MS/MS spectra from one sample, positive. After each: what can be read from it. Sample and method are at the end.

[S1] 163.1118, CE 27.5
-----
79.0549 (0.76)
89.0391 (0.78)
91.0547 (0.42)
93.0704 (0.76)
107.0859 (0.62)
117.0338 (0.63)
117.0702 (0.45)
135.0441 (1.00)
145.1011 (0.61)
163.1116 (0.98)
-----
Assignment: Composition C11H15O+; not identified further. Confidence 1.00.
Peak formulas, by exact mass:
  79.0549: C6H7+
  89.0391: C7H5+
  91.0547: C7H7+
  93.0704: C7H9+
  107.0859: C8H11+
  117.0702: C9H9+
  145.1011: C11H13+
  163.1116: C11H15O+ (precursor)

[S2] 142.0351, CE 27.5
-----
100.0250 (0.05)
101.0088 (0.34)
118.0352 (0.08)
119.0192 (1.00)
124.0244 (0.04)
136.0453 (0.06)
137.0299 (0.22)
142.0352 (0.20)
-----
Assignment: Likely magnesium adduct ion: MgC4H8NO3+. Confidence 0.95.

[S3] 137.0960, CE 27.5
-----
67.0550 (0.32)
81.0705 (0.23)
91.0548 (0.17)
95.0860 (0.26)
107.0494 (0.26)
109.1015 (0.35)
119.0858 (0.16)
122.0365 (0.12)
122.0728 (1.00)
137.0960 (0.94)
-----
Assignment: C9H13O+; most likely C9H12O as [M+H]+. No structure assigned. Confidence 0.88.
Peak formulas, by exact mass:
  67.0550: C5H7+
  81.0705: C6H9+
  91.0548: C7H7+
  95.0860: C7H11+
  107.0494: C7H7O+
  109.1015: C8H13+
  119.0858: C9H11+
  122.0728: C8H10O+•
  137.0960: C9H13O+ (precursor)
Candidates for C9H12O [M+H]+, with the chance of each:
  2,4,4-trimethylcyclohexa-2,5-dien-1-one, CC1=CC(C)(C)C=CC1=O 0.22
  2,3,6-Trimethylphenol, Cc1ccc(C)c(O)c1C 0.15
  2,3,5-trimethylphenol, Cc1cc(C)c(C)c(O)c1 0.09
  2,3,4-trimethylcyclohexa-2,5-dien-1-one, CC1=C(C)C(C)C=CC1=O 0.06
  3,4,5-trimethylphenol, Cc1cc(O)cc(C)c1C 0.06
  not listed 0.42

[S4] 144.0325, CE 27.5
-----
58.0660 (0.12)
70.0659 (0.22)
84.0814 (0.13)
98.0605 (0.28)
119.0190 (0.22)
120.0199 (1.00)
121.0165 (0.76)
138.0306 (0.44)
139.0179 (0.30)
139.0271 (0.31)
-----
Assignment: No annotation.

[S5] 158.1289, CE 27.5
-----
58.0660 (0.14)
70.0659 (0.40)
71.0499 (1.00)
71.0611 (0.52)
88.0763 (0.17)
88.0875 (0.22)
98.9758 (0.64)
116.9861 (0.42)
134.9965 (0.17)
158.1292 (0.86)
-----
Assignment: Tentative composition C7H16N3O+. The call may need more than this one scan. Confidence 0.84.
Peak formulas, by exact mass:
  58.0660: C3H8N+
  70.0659: C4H8N+
  71.0499: C4H7O+
  71.0611: C3H7N2+
  88.0763: C4H10NO+
  88.0875: C3H10N3+
  158.1292: C7H16N3O+ (precursor)

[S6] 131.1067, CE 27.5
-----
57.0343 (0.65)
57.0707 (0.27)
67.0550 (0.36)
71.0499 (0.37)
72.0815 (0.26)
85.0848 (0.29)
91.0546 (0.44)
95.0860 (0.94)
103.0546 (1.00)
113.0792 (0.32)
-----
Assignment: C7H15O2+; most likely C7H14O2 as [M+H]+. No structure assigned. Confidence 0.72.
Peak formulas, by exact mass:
  57.0343: C3H5O+
  57.0707: C4H9+
  67.0550: C5H7+
  71.0499: C4H7O+
  95.0860: C7H11+

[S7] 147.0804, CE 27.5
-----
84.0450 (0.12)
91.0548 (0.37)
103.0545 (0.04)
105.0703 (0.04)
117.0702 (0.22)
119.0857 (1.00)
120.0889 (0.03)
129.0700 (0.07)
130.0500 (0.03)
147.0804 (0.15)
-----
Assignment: [M+H-H2O]+ of C10H12O2; best candidate, uncertain: 2,4,6-trimethylbenzoic acid, Cc1cc(C)c(C(=O)O)c(C)c1. Confidence 0.52.
Peak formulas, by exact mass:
  91.0548: C7H7+
  105.0703: C8H9+
  117.0702: C9H9+
  119.0857: C9H11+
  129.0700: C10H9+
  147.0804: C10H11O+ (precursor)
Candidates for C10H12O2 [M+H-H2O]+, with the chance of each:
  2,4,6-trimethylbenzoic acid, Cc1cc(C)c(C(=O)O)c(C)c1 0.52
  not listed 0.48

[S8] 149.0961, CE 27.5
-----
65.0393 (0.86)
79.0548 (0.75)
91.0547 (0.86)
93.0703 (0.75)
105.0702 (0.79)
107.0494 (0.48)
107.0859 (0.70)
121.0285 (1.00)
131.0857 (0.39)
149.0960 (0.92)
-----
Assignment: Composition C10H13O+; not identified further. Confidence 1.00.
Peak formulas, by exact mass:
  65.0393: C5H5+
  79.0548: C6H7+
  91.0547: C7H7+
  93.0703: C7H9+
  105.0702: C8H9+
  107.0494: C7H7O+
  107.0859: C8H11+
  131.0857: C10H11+
  149.0960: C10H13O+ (precursor)

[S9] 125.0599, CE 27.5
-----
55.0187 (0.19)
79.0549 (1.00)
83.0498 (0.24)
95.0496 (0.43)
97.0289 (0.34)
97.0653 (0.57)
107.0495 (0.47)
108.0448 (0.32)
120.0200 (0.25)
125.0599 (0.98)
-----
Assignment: C7H9O2+; most likely C7H8O2 as [M+H]+. No structure assigned. Confidence 0.83.
Peak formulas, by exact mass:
  55.0187: C3H3O+
  79.0549: C6H7+
  83.0498: C5H7O+
  95.0496: C6H7O+
  97.0289: C5H5O2+
  97.0653: C6H9O+
  107.0495: C7H7O+
  125.0599: C7H9O2+ (precursor)

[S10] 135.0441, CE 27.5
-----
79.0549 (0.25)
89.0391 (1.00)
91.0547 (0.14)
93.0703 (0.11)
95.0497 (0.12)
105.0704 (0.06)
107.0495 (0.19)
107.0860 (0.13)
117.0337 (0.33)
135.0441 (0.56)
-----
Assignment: C8H7O2+; most likely C8H6O2 as [M+H]+. No structure assigned. Confidence 0.82.
Peak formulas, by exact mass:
  79.0549: C6H7+
  89.0391: C7H5+
  91.0547: C7H7+
  107.0495: C7H7O+
  117.0337: C8H5O+
  135.0441: C8H7O2+ (precursor)
Candidates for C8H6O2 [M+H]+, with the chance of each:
  Phthalide, O=C1OCc2ccccc21 0.05
  cycloocta-2,5,7-triene-1,4-dione, O=c1ccccc(=O)cc1 0.05
  4H-1-benzofuran-2-one, O=C1C=C2CC=CC=C2O1 0.04
  Phthalaldehyde, O=Cc1ccccc1C=O 0.03
  not listed 0.83

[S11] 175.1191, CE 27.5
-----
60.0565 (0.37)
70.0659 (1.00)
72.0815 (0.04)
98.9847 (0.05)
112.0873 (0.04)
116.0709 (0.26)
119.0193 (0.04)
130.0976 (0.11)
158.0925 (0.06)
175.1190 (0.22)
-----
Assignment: [M+H]+ of C6H14N4O2; best candidate, uncertain: Arginine, NC(N)=NCCCC(N)C(=O)O. Confidence 0.69.
Peak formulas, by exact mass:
  70.0659: C4H8N+
  72.0815: C4H10N+
  116.0709: C5H10NO2+
  130.0976: C5H12N3O+
  158.0925: C6H12N3O2+
  175.1190: C6H15N4O2+ (precursor)
Candidates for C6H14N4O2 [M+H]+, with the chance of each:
  Arginine, NC(N)=NCCCC(N)C(=O)O 0.69
  not listed 0.31

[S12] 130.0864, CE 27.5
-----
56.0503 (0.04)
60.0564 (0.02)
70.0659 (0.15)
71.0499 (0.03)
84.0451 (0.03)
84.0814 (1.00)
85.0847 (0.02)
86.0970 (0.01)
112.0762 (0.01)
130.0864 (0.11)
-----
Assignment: [M+H]+ of C6H11NO2; best candidate, uncertain: Pipecolic acid, O=C(O)C1CCCCN1. Confidence 0.61.
Peak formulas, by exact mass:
  70.0659: C4H8N+
  84.0814: C5H10N+
  130.0864: C6H12NO2+ (precursor)
Candidates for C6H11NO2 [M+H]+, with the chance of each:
  Pipecolic acid, O=C(O)C1CCCCN1 0.61
  not listed 0.39

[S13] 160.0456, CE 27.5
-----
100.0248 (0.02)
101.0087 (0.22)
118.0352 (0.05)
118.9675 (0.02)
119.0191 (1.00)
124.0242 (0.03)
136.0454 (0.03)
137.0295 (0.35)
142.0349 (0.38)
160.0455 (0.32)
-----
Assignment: Likely magnesium adduct ion: MgC4H10NO4+. Confidence 0.59.

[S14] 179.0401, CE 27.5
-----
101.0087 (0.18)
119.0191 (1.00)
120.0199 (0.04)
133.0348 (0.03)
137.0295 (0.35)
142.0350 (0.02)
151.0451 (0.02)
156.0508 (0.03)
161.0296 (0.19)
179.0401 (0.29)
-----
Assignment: Losses from the precursor: H2O to 161.0296, C2H2O to 137.0295, C2H4O2 to 119.0191.

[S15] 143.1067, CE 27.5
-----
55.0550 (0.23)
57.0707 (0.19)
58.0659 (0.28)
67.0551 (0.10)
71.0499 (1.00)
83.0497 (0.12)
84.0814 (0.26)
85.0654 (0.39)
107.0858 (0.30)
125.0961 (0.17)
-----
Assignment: Losses from the precursor: H2O to 125.0961, 2 H2O to 107.0858. Fragments with one fitting formula: 125.0961 C8H13O+, 85.0654 C5H9O+, 84.0814 C5H10N+, 83.0497 C5H7O+. Possible markers: 84.0814 (lysine or pipecolate immonium).

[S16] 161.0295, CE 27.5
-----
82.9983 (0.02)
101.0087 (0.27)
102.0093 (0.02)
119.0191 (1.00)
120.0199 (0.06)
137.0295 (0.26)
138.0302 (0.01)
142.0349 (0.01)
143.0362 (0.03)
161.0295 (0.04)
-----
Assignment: Likely magnesium adduct ion: MgC4H9O5+. Confidence 0.83.

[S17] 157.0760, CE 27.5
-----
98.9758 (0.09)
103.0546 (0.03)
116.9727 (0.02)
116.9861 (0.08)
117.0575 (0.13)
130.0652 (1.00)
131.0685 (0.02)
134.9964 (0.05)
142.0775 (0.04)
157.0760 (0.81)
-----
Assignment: Tentative composition C10H9N2+. The call may need more than this one scan. Confidence 0.81.
Peak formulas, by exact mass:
  117.0575: C8H7N+•
  130.0652: C9H8N+
  157.0760: C10H9N2+ (precursor)

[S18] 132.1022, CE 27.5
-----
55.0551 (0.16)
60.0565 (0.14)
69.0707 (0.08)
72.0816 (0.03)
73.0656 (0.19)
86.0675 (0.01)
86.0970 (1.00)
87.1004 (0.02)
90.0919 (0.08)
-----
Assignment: Tentatively Leucine, CC(C)CC(N)C(=O)O or a related isomer (C6H13NO2, [M+H]+). Confidence 0.52.
Peak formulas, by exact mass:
  55.0551: C4H7+
  69.0707: C5H9+
  73.0656: C4H9O+
  86.0970: C5H12N+
  90.0919: C4H12NO+
Candidates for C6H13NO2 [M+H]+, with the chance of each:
  Leucine, CC(C)CC(N)C(=O)O 0.52
  Isoleucine, CCC(C)C(N)C(=O)O 0.09
  not listed 0.39

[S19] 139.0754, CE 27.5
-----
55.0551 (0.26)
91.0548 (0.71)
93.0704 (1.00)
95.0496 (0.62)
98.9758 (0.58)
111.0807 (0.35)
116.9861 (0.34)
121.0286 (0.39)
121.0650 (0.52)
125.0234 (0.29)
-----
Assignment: C8H11O2+; most likely C8H10O2 as [M+H]+. No structure assigned. Confidence 0.88.
Peak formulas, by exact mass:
  55.0551: C4H7+
  91.0548: C7H7+
  93.0704: C7H9+
  95.0496: C6H7O+
  111.0807: C7H11O+
  121.0650: C8H9O+

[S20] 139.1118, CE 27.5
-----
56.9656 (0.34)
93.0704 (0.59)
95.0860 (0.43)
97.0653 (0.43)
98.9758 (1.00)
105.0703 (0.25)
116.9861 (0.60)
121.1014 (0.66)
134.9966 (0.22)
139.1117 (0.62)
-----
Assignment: C9H15O+; most likely C9H14O as [M+H]+. No structure assigned. Confidence 0.98.
Peak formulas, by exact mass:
  93.0704: C7H9+
  95.0860: C7H11+
  97.0653: C6H9O+
  105.0703: C8H9+
  121.1014: C9H13+
  139.1117: C9H15O+ (precursor)

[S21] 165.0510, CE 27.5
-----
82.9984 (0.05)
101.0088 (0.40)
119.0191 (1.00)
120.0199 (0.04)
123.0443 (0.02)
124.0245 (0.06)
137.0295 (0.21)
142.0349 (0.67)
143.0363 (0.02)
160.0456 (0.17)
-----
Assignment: Likely magnesium adduct ion: MgC6H9N2O2+. Confidence 0.76.

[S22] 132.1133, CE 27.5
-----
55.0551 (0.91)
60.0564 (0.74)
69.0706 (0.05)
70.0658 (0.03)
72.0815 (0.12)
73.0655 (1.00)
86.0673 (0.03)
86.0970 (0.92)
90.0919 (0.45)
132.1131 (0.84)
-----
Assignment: [M+H]+ of C5H13N3O; best candidate, uncertain: 4-Guanidino-1-butanol, N=C(N)NCCCCO. Confidence 0.67.
Peak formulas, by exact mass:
  55.0551: C4H7+
  72.0815: C4H10N+
  73.0655: C4H9O+
  90.0919: C4H12NO+
  132.1131: C5H14N3O+ (precursor)
Candidates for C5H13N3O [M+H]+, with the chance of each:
  4-Guanidino-1-butanol, N=C(N)NCCCCO 0.67
  not listed 0.33

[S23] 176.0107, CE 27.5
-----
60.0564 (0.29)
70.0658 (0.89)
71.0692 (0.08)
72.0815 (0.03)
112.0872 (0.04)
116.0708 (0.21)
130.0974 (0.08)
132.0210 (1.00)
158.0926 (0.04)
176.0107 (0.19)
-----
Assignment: Losses from the precursor: CO2 to 132.0210.

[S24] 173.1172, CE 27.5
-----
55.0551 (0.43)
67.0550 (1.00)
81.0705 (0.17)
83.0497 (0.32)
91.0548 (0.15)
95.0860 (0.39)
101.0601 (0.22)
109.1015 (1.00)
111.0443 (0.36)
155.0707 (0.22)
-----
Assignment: C9H17O3+; most likely C9H16O3 as [M+H]+. No structure assigned. Confidence 0.85.
Peak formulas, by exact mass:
  55.0551: C4H7+
  67.0550: C5H7+
  81.0705: C6H9+
  83.0497: C5H7O+
  91.0548: C7H7+
  95.0860: C7H11+
  101.0601: C5H9O2+
  109.1015: C8H13+
  111.0443: C6H7O2+

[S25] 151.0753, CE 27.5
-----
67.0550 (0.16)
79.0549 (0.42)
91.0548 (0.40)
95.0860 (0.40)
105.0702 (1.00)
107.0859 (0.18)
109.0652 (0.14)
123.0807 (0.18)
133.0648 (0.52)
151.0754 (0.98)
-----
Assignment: Tentative composition C9H11O2+. The call may need more than this one scan. Confidence 0.71.
Peak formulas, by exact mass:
  67.0550: C5H7+
  79.0549: C6H7+
  91.0548: C7H7+
  95.0860: C7H11+
  105.0702: C8H9+
  107.0859: C8H11+
  109.0652: C7H9O+
  123.0807: C8H11O+
  133.0648: C9H9O+
  151.0754: C9H11O2+ (precursor)

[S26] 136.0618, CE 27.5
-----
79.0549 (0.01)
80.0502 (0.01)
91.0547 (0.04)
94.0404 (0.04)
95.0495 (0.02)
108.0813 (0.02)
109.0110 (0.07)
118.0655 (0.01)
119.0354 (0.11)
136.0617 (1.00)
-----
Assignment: Composition C5H6N5+; not identified further.

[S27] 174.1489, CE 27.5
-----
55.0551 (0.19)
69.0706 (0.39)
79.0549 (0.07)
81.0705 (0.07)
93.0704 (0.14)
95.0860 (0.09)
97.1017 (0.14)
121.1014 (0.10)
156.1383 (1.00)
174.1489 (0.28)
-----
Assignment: [M+H]+ of C9H19NO2; best candidate, uncertain: 9-aminononanoic acid, NCCCCCCCCC(=O)O. Confidence 0.67.
Peak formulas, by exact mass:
  55.0551: C4H7+
  69.0706: C5H9+
  79.0549: C6H7+
  81.0705: C6H9+
  93.0704: C7H9+
  95.0860: C7H11+
  97.1017: C7H13+
  121.1014: C9H13+
  156.1383: C9H18NO+
  174.1489: C9H20NO2+ (precursor)
Candidates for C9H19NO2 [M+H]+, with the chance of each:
  9-aminononanoic acid, NCCCCCCCCC(=O)O 0.67
  not listed 0.33

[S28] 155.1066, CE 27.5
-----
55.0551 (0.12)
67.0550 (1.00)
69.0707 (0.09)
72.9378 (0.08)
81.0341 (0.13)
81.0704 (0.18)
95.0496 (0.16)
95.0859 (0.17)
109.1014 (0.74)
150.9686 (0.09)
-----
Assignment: C9H15O2+; most likely C9H14O2 as [M+H]+. No structure assigned. Confidence 0.82.
Peak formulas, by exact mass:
  55.0551: C4H7+
  67.0550: C5H7+
  69.0707: C5H9+
  81.0341: C5H5O+
  81.0704: C6H9+
  95.0496: C6H7O+
  95.0859: C7H11+
  109.1014: C8H13+

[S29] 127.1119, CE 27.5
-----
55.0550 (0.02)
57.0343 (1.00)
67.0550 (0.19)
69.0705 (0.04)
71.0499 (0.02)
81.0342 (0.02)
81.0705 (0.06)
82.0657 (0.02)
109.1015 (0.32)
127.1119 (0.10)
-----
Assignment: C8H15O+; most likely C8H14O as [M+H]+. No structure assigned. Class: Organooxygen compounds. Confidence 0.87.
Peak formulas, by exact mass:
  57.0343: C3H5O+
  67.0550: C5H7+
  81.0705: C6H9+
  109.1015: C8H13+
  127.1119: C8H15O+ (precursor)
Candidates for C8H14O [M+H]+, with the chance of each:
  octenal, CCCCCC=CC=O 0.48
  oct-6-en-3-one, CC=CCCC(=O)CC 0.07
  5-methylhept-2-enal, CCC(C)CC=CC=O 0.03
  not listed 0.42

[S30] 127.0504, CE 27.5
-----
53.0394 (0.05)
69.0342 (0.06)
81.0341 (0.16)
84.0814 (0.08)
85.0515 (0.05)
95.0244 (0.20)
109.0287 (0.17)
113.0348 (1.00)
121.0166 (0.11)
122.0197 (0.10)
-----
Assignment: [M+H]+ of C5H6N2O2; best candidate, uncertain: methyl 1H-imidazole-5-carboxylate, COC(=O)c1cnc[nH]1. Confidence 0.52.
Peak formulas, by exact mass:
  53.0394: C4H5+
  69.0342: C4H5O+
  95.0244: C4H3N2O+
  113.0348: C4H5N2O2+
Candidates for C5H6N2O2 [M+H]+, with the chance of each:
  methyl 1H-imidazole-5-carboxylate, COC(=O)c1cnc[nH]1 0.52
  not listed 0.48

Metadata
Organism listed for the study: Leonurus japonicus
MS platform: Q Exactive
Title: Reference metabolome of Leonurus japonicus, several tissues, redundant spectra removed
